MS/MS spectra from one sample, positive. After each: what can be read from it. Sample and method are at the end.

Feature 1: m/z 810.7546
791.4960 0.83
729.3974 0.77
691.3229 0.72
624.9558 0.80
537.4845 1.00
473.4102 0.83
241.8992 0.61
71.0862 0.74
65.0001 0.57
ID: Ion formula probably C50H100NO6+. Some main peaks are unassigned, so the spectrum may be mixed. Retention time: 2839 s. Collision energy 30.

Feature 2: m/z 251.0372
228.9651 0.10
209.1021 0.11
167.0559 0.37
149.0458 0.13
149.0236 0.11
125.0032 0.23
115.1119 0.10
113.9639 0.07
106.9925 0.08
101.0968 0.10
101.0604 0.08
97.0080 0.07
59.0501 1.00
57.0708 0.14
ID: No confident match or formula. The spectrum may be mixed. Retention time: 2815 s. Collision energy 30.

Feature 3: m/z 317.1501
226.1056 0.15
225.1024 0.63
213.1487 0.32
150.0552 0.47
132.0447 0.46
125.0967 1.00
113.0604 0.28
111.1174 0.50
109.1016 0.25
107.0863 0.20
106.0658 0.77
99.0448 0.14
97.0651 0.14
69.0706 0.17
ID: Tentative formulas, best first: C17H21N2O4+, score 0.73. The first would be C17H20N2O4 as [M+H]+. Assuming C17H21N2O4+: fragments: 225.1024 C14H13N2O+, 150.0552 C8H8NO2+, 132.0447 C8H6NO+, 125.0967 C8H13O+, 113.0604 C6H9O2+, 111.1174 C8H15+, 109.1016 C8H13+, 107.0863 C8H11+, 106.0658 C7H8N+, 99.0448 C5H7O2+, 97.0651 C6H9O+, 69.0706 C5H9+. Retention time: 2757 s. Collision energy 30.

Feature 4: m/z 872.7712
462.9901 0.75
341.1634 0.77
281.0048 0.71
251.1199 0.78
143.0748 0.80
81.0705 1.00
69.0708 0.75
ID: Ion formula probably C55H102NO6+. Some main peaks are unassigned, so the spectrum may be mixed. Retention time: 2782 s. Collision energy 30.

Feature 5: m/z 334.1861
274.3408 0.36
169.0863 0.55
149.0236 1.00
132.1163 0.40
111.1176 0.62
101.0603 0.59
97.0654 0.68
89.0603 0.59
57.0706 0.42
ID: Ion formula probably C15H28NO7+. The call may need more than this one scan. (p = 0.79). Retention time: 2736 s. Collision energy 30.
Annotated peaks: 169.0863 = C9H13O3+ | 149.0236 = C8H5O3+ | 111.1176 = C8H15+ | 101.0603 = C5H9O2+ | 97.0654 = C6H9O+ | 89.0603 = C4H9O2+ | 57.0706 = C4H9+

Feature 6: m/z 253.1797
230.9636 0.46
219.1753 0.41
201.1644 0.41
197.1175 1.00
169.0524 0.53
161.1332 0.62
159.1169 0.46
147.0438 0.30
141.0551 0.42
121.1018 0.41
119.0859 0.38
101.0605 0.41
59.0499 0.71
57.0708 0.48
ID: C15H25O3+; most likely C15H24O3 as [M+H]+. No structure assigned. (p = 0.89). Retention time: 2732 s. Collision energy 30.
Annotated peaks: 197.1175 = C11H17O3+ | 161.1332 = C12H17+ | 159.1169 = C12H15+ | 141.0551 = C7H9O3+ | 121.1018 = C9H13+ | 119.0859 = C9H11+ | 101.0605 = C5H9O2+ | 59.0499 = C3H7O+ | 57.0708 = C4H9+

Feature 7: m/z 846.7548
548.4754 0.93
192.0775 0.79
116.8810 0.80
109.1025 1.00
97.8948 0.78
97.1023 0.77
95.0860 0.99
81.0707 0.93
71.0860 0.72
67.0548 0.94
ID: Ion formula probably C53H100NO6+. (p = 0.80). Retention time: 2771 s. Collision energy 30.
Annotated peaks: 97.1023 = C7H13+ | 95.0860 = C7H11+ | 81.0707 = C6H9+ | 71.0860 = C5H11+ | 67.0548 = C5H7+

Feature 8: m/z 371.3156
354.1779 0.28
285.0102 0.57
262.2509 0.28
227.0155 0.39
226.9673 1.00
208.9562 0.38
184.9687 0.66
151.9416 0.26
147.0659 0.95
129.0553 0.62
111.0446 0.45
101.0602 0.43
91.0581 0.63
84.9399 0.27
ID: Ion formula probably C22H43O4+. The call may need more than this one scan. Some main peaks are unassigned, so the spectrum may be mixed. Retention time: 2732 s. Collision energy 30.

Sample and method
Species named by the depositors: Reticulitermes speratus
Acquired on: Q Exactive
Run details: tissue: King food; organism: Reticulitermes speratus; isolate: KF_MT552
